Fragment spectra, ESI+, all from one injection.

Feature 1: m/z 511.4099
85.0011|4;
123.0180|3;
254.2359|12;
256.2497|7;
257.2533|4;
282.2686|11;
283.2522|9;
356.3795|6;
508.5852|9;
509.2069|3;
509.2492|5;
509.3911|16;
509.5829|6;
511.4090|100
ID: No formula scored well. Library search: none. Elutes at 10.3 min.

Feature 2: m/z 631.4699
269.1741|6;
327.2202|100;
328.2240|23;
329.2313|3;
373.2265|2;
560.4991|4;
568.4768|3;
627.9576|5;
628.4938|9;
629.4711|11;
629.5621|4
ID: Tentative formulas, best first: C37H63N2O6+ (score 0.20, explains 49%). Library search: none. Elutes at 10.5 min.

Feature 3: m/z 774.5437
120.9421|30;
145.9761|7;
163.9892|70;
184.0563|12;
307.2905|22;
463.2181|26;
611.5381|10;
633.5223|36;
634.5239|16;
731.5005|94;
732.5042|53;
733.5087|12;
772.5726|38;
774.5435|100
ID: Precursor loses C2H8NO4P to 633.5223. No formula scored well. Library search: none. Elutes at 12.2 min.

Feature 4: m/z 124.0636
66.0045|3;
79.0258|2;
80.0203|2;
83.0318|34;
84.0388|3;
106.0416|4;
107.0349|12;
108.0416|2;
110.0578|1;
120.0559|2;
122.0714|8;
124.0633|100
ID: No formula scored well. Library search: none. Elutes at 12.2 min.

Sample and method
Species: Sarcophyton glaucum
Instrument: maXis
Extract: dichloromethane-methanol (1:1)
Setting: marine, 5-30 m depth
Method: C18 reverse phase, ESI positive, maXis
Material: soft coral, dried
Dataset: Indonesian Marine Soft Coral in Sabang Island 2020
Tags: Diterpenoid, Cembrane, Sabang Island
MassIVE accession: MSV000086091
